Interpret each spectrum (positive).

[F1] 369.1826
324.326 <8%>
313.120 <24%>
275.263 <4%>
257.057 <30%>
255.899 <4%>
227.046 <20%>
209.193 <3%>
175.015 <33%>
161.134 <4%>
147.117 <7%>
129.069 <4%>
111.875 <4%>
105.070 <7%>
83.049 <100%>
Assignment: Best ion formula, uncertain: C19H30O5P+. (p = 0.67). Elutes at 15.3 min.
Structure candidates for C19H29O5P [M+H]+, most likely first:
- CC(C)(C)c1ccc(OP2(=O)OCC3(COC3)CO2)c(C(C)(C)C)c1 (in silico): 14%
- not listed: 86%
Fragment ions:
- 83.049 C5H7O+
- 105.070 C8H9+
- 147.117 C11H15+
- 175.015 C6H8O4P+
- 227.046 C10H12O4P+
- 257.057 C11H14O5P+

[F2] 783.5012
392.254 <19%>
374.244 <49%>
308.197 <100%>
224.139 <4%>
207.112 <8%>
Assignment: Best ion formula, uncertain: C42H67N6O8+. Another ion of the same compound would help confirm this. (p = 0.89). Elutes at 15.3 min.
Fragment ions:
- 207.112 C11H15N2O2+
- 308.197 C18H28O4+•

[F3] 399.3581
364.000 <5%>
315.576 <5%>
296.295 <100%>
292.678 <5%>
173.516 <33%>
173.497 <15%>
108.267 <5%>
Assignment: Tentatively pendecamaine, CCCCCCCCCCCCCCCC(=O)NCCC[N+](C)(C)CC(=O)[O-] or a related isomer (C23H46N2O3, [M+H]+). (p = 0.60). Elutes at 15.3 min.
Structure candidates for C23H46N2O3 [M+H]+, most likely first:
- pendecamaine, CCCCCCCCCCCCCCCC(=O)NCCC[N+](C)(C)CC(=O)[O-]: 60%
- not listed: 40%
Fragment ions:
- 296.295 C19H38NO+

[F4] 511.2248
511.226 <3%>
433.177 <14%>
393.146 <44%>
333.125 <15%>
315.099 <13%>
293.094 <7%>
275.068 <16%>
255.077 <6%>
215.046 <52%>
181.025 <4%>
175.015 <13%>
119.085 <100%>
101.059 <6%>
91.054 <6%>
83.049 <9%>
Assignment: Best ion formula, uncertain: C29H36O6P+. (p = 0.78). Elutes at 15.3 min.
Structure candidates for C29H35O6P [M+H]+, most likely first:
- CC(C)(c1ccccc1)c1ccc(OP2(=O)OCC(CO)(CO)CO2)c(C(C)(C)c2ccccc2)c1 (in silico): 10%
- not listed: 90%
Fragment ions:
- 83.049 C5H7O+
- 91.054 C7H7+
- 101.059 C5H9O2+
- 119.085 C9H11+
- 175.015 C6H8O4P+
- 215.046 C9H12O4P+
- 255.077 C12H16O4P+
- 275.068 C11H16O6P+
- 393.146 C27H21O3+
- 511.226 C29H36O6P+ (precursor)

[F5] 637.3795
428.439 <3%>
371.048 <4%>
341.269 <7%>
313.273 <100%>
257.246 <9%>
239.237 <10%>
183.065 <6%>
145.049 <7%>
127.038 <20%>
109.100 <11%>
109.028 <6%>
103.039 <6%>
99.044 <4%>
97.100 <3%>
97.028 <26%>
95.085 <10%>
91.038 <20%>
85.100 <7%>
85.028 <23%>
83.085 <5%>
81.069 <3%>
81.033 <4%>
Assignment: Ion formula C31H57O13+; adduct and structure open. Class: Glycerolipids. (p = 0.99). Elutes at 15.3 min.
Fragment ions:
- 83.085 C6H11+
- 85.028 C4H5O2+
- 85.100 C6H13+
- 91.038 C3H7O3+
- 95.085 C7H11+
- 97.028 C5H5O2+
- 99.044 C5H7O2+
- 103.039 C4H7O3+
- 109.028 C6H5O2+
- 109.100 C8H13+
- 127.038 C6H7O3+
- 145.049 C6H9O4+
- 183.065 C9H11O4+
- 239.237 C16H31O+
- 257.246 C16H33O2+

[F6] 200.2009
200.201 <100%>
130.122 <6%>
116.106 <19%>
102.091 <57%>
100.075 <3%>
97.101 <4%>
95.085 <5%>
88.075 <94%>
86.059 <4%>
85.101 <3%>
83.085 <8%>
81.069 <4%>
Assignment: [M+H]+ of C12H25NO; probably Dodecanamide, CCCCCCCCCCCC(N)=O or a near isomer. (p = 0.82). Elutes at 15.4 min.
Structure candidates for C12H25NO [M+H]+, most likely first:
- Dodecanamide, CCCCCCCCCCCC(N)=O: 82%
- not listed: 18%
Fragment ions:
- 81.069 C6H9+
- 83.085 C6H11+
- 86.059 C4H8NO+
- 88.075 C4H10NO+
- 95.085 C7H11+
- 97.101 C7H13+
- 102.091 C5H12NO+
- 116.106 C6H14NO+
- 130.122 C7H16NO+
- 200.201 C12H26NO+ (precursor)

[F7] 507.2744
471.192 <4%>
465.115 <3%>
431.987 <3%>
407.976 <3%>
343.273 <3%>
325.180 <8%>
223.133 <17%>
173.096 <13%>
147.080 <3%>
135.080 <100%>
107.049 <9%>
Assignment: Fragments with one fitting formula: 135.080 C9H11O+, 107.049 C7H7O+. Elutes at 15.4 min.

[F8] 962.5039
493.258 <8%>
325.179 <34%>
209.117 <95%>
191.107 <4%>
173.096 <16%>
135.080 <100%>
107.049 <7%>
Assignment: Best ion formula, uncertain: C57H72NO12+. Another ion of the same compound would help confirm this. (p = 0.79). Elutes at 15.4 min.
Fragment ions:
- 107.049 C7H7O+
- 135.080 C9H11O+
- 173.096 C12H13O+
- 209.117 C12H17O3+
- 325.179 C21H25O3+

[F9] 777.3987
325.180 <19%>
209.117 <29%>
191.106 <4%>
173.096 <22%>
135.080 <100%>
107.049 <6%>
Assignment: Fragments with one fitting formula: 135.080 C9H11O+, 107.049 C7H7O+. Elutes at 15.4 min.

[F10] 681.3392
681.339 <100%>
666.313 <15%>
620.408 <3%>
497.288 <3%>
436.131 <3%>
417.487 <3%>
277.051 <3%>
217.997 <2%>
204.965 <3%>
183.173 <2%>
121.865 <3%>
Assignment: C40H50NaO8+; most likely C40H50O8 as [M+Na]+. No structure assigned. Class: Benzene and substituted derivatives. Another ion of the same compound would help confirm this. (p = 0.89). Elutes at 15.6 min.
Fragment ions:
- 183.173 C12H23O+
- 497.288 C30H41O6+
- 666.313 C39H47NaO8+•
- 681.339 C40H50NaO8+ (precursor)

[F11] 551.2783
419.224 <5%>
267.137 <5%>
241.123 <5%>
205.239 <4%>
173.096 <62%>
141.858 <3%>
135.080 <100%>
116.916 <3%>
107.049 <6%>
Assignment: Fragments with one fitting formula: 135.080 C9H11O+, 107.049 C7H7O+. Candidate ion formulas, none certain: C28H43N2O7S+ (76% of fragment height). Elutes at 15.6 min.

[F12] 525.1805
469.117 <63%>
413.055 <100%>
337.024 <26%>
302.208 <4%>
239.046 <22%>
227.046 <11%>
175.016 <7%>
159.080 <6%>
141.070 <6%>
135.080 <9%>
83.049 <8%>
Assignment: Best ion formula, uncertain: C25H35O8P2+. Elutes at 15.6 min.

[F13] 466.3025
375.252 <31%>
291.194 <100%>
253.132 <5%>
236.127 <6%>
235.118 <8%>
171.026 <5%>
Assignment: No annotation. Elutes at 15.6 min.

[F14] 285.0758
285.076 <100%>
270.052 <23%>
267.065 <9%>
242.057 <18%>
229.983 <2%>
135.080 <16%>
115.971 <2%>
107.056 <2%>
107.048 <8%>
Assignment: Tentatively Acacetin, COc1ccc(-c2cc(=O)c3c(O)cc(O)cc3o2)cc1 or a related isomer (C16H12O5, [M+H]+). (p = 0.50). Elutes at 15.7 min.
Structure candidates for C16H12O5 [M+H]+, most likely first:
- Acacetin, COc1ccc(-c2cc(=O)c3c(O)cc(O)cc3o2)cc1: 20%
- Genkwanin, COc1cc(O)c2c(=O)cc(-c3ccc(O)cc3)oc2c1: 8%
- not listed: 72%
Fragment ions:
- 107.048 C7H7O+
- 242.057 C14H10O4+•
- 267.065 C16H11O4+
- 270.052 C15H10O5+•
- 285.076 C16H13O5+ (precursor)

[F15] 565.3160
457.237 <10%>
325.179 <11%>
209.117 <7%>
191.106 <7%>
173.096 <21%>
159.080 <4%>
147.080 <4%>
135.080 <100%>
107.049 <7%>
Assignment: C34H45O7+; most likely C34H44O7 as [M+H]+. No structure assigned. Class: Benzene and substituted derivatives. (p = 0.79). Elutes at 15.7 min.
Fragment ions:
- 107.049 C7H7O+
- 135.080 C9H11O+
- 173.096 C12H13O+
- 191.106 C12H15O2+
- 209.117 C12H17O3+
- 325.179 C21H25O3+

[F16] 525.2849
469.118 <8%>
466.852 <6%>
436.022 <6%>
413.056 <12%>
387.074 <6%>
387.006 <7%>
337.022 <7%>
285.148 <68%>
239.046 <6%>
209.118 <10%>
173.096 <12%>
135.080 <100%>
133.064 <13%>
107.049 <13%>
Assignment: Candidate ion formulas, none certain: C31H41O7+ (54% of fragment height). The first would be C31H40O7 as [M+H]+. Under C31H41O7+: main product ions: 285.148 C18H21O3+, 173.096 C12H13O+, 135.080 C9H11O+, 133.064 C9H9O+, 107.049 C7H7O+. Elutes at 15.7 min.

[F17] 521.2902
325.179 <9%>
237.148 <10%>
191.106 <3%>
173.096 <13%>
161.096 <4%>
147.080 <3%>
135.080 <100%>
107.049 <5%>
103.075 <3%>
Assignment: Best ion formula, uncertain: C32H41O6+. Class: Benzene and substituted derivatives. (p = 0.51). Elutes at 15.7 min.
Fragment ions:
- 107.049 C7H7O+
- 135.080 C9H11O+
- 173.096 C12H13O+
- 237.148 C14H21O3+
- 325.179 C21H25O3+

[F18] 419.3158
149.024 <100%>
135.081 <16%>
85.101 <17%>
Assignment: Tentatively Diisononyl phthalate, CC(C)CCCCCCOC(=O)c1ccccc1C(=O)OCCCCCCC(C)C or a related isomer (C26H42O4, [M+H]+). Class: Benzene and substituted derivatives. (p = 0.68). Elutes at 15.7 min.
Structure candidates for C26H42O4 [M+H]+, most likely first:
- Diisononyl phthalate, CC(C)CCCCCCOC(=O)c1ccccc1C(=O)OCCCCCCC(C)C: 30%
- Octyl decyl phthalate, CCCCCCCCCCOC(=O)c1ccccc1C(=O)OCCCCCCCC: 8%
- 2-octadecoxycarbonylbenzoic acid, CCCCCCCCCCCCCCCCCCOC(=O)c1ccccc1C(=O)O: 6%
- Dinonyl phthalate, CCCCCCCCCOC(=O)c1ccccc1C(=O)OCCCCCCCCC: 5%
- 1-O-heptyl 2-O-undecyl benzene-1,2-dicarboxylate, CCCCCCCCCCCOC(=O)c1ccccc1C(=O)OCCCCCCC: 3%
- not listed: 48%
Fragment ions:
- 85.101 C6H13+
- 135.081 C9H11O+
- 149.024 C8H5O3+

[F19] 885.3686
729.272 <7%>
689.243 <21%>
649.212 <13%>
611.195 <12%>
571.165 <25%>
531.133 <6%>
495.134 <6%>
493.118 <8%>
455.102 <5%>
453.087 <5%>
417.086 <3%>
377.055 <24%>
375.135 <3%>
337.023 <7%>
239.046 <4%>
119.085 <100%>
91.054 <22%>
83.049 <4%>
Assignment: [M+H]+ of C53H58O8P2; best candidate, uncertain: CC(C)(c1ccccc1)c1ccc(OP2(=O)OCC3(CO2)COP(=O)(Oc2ccc(C(C)(C)c4ccccc4)cc2C(C)(C)c2ccccc2)OC3)c(C(C)(C)c2ccccc2)c1. (p = 0.58). Elutes at 15.7 min.
Structure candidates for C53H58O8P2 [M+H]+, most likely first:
- CC(C)(c1ccccc1)c1ccc(OP2(=O)OCC3(CO2)COP(=O)(Oc2ccc(C(C)(C)c4ccccc4)cc2C(C)(C)c2ccccc2)OC3)c(C(C)(C)c2ccccc2)c1: 58%
- not listed: 42%
Fragment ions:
- 83.049 C5H7O+
- 91.054 C7H7+
- 119.085 C9H11+
- 337.023 C11H15O8P2+
- 453.087 C27H18O5P+
- 455.102 C27H20O5P+
- 493.118 C30H22O5P+
- 495.134 C30H24O5P+
- 531.133 C33H24O5P+
- 571.165 C36H28O5P+
- 649.212 C42H34O5P+
- 689.243 C45H38O5P+
- 729.272 C41H47O8P2+

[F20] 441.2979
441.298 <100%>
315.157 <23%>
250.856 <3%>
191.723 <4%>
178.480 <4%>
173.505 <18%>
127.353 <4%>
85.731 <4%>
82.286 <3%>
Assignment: Best ion formula, uncertain: C26H42NaO4+. A better scan would help confirm this. Elutes at 15.7 min.

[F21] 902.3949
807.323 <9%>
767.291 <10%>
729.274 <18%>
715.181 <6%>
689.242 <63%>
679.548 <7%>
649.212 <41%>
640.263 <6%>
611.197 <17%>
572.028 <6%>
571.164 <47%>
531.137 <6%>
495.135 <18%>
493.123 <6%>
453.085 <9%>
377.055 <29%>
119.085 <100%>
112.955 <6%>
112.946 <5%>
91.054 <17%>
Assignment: Best ion formula, uncertain: C53H62NO8P2+. Another ion of the same compound would help confirm this. (p = 0.73). Elutes at 15.8 min.
Fragment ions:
- 91.054 C7H7+
- 112.955 H3O3P2+
- 119.085 C9H11+
- 377.055 C21H14O5P+
- 453.085 C20H23O8P2+
- 495.135 C37H19O2+
- 571.164 C36H28O5P+
- 611.197 C39H32O5P+
- 649.212 C42H34O5P+
- 689.242 C41H41NO5P2+•
- 729.274 C44H45NO5P2+•

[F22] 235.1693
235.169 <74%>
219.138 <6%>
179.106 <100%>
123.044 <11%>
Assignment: Likely 3,5-Ditert-butyl-4-hydroxybenzaldehyde, CC(C)(C)c1cc(C=O)cc(C(C)(C)C)c1O (C15H22O2, [M+H]+). (p = 0.90). Elutes at 15.8 min.
Structure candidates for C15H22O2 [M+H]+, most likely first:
- 3,5-Ditert-butyl-4-hydroxybenzaldehyde, CC(C)(C)c1cc(C=O)cc(C(C)(C)C)c1O: 90%
- 3,5-Di-tert-butylsalicylaldehyde, CC(C)(C)c1cc(C=O)c(O)c(C(C)(C)C)c1: 5%
- not listed: 5%
Fragment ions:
- 123.044 C7H7O2+
- 179.106 C11H15O2+ (piece *c1cc(C=O)cc(C(C)(C)C)c1O)
- 219.138 C14H19O2+
- 235.169 C15H23O2+ (precursor)

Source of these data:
Species: Sorghum bicolor
Instrument: Orbitrap Fusion
Material: root
Strain: accession PI29
Method: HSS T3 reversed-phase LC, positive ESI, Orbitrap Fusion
Study: Sorghum Root Metabolomics
Keywords: Sorghum, root, plant
MassIVE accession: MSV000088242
